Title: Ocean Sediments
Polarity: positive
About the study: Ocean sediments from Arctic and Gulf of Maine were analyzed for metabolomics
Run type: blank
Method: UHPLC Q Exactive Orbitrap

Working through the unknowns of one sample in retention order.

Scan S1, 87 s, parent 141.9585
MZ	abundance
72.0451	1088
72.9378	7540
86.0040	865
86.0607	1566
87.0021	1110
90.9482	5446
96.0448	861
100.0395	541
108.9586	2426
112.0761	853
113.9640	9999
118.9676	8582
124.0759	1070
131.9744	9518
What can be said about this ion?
Likely inorganic or metal-containing ion. Estimated probability 0.80.

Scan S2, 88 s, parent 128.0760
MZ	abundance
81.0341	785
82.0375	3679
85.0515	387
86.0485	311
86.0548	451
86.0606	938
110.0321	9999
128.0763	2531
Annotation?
No confident match or formula.

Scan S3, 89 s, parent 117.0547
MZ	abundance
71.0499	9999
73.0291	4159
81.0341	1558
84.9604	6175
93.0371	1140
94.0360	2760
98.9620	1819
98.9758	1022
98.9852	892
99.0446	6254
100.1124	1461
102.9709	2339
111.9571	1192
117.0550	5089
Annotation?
Tentative composition C5H9O3+. This spectrum alone may not be enough to confirm it. Estimated probability 0.72.
Peaks: 71.0499 = C4H7O+ (loss of CH2O2) | 73.0291 = C3H5O2+ (loss of C2H4O) | 81.0341 = C5H5O+ (loss of 2 H2O) | 99.0446 = C5H7O2+ (loss of H2O) | 117.0550 = precursor

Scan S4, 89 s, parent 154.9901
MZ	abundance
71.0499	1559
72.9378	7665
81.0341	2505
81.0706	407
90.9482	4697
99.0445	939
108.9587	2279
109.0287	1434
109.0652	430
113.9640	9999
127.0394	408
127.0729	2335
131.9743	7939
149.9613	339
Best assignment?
Likely inorganic or metal-containing ion. Estimated probability 0.80.

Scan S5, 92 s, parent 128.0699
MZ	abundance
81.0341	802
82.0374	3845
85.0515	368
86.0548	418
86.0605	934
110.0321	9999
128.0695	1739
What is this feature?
Fragments with one fitting formula: 86.0605 C4H8NO+, 81.0341 C5H5O+.

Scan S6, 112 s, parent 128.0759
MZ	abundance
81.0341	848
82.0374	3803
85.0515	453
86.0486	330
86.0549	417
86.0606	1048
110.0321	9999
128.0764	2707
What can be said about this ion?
Unknown.

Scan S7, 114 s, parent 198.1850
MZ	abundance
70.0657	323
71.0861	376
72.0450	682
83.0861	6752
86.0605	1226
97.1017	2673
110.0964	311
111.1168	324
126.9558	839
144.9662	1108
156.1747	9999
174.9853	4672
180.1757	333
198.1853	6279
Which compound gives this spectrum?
Ion C12H24NO+, likely [M+H]+ of C12H23NO; structure open. Estimated probability 0.85.
Peaks: 72.0450 = C3H6NO+ (loss of C9H18) | 83.0861 = C6H11+ (loss of C6H13NO) | 86.0605 = C4H8NO+ (loss of C8H16) | 97.1017 = C7H13+ (loss of C5H11NO) | 156.1747 = C10H22N+ (loss of C2H2O) | 198.1853 = precursor

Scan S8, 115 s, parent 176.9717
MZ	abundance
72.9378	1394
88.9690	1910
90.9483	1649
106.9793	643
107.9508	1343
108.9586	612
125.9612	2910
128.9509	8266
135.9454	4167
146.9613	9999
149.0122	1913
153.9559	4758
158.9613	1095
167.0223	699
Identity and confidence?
Likely inorganic or metal-containing ion. Estimated probability 0.80.

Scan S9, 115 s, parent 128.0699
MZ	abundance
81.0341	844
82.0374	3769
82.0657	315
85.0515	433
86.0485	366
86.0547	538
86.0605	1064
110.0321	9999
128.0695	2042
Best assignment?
Precursor loses C2H2O to 86.0605. Fragments with one fitting formula: 86.0605 C4H8NO+, 81.0341 C5H5O+.

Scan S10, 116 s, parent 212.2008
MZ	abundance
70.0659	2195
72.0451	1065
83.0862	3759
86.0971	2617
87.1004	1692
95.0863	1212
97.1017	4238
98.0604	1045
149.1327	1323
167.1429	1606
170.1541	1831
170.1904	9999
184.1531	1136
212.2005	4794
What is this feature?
Ion C13H26NO+, likely [M+H]+ of C13H25NO; structure open. Estimated probability 0.82.
Peaks: 70.0659 = C4H8N+ (loss of C9H18O) | 72.0451 = C3H6NO+ (loss of C10H20) | 83.0862 = C6H11+ (loss of C7H15NO) | 86.0971 = C5H12N+ (loss of C8H14O) | 95.0863 = C7H11+ (loss of C6H15NO) | 97.1017 = C7H13+ (loss of C6H13NO) | 98.0604 = C5H8NO+ (loss of C8H18) | 149.1327 = C11H17+ (loss of C2H9NO) | 167.1429 = C11H19O+ (loss of C2H7N) | 170.1541 = C10H20NO+ (loss of C3H6) | 170.1904 = C11H24N+ (loss of C2H2O) | 212.2005 = precursor
Structure candidates for C13H25NO [M+H]+, most likely first: N-undec-10-enylacetamide, C=CCCCCCCCCCNC(C)=O, p=0.13 | not listed, p=0.87

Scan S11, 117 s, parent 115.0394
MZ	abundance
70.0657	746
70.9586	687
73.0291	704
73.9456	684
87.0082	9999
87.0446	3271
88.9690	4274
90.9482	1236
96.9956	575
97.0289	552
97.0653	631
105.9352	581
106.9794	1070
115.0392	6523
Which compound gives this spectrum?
Tentative composition C5H7O3+. This spectrum alone may not be enough to confirm it. Estimated probability 0.60.
Peaks: 73.0291 = C3H5O2+ (loss of C2H2O) | 87.0082 = C3H3O3+ (loss of C2H4) | 87.0446 = C4H7O2+ (loss of CO) | 97.0289 = C5H5O2+ (loss of H2O) | 115.0392 = precursor

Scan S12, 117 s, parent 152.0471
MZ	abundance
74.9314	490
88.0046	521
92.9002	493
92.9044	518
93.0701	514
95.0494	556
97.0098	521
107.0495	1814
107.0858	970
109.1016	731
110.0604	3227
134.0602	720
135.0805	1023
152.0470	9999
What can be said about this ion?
Fragments with one fitting formula: 107.0495 C7H7O+, 95.0494 C6H7O+.

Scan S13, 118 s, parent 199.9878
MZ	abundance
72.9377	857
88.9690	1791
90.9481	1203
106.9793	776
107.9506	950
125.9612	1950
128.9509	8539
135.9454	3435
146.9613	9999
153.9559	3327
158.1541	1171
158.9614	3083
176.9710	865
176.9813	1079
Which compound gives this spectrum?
Likely inorganic or metal-containing ion. Estimated probability 0.80.

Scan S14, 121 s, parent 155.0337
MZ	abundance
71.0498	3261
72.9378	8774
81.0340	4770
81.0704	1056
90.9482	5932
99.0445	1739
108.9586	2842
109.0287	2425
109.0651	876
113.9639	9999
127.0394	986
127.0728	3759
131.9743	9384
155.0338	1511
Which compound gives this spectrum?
Tentative composition C7H7O4+. This spectrum alone may not be enough to confirm it. Much of the strong signal is not assigned to this ion.

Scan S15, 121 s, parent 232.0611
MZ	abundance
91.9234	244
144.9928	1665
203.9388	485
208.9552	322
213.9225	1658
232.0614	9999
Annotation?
Tentative composition C7H15NNaO4S+. This spectrum alone may not be enough to confirm it.
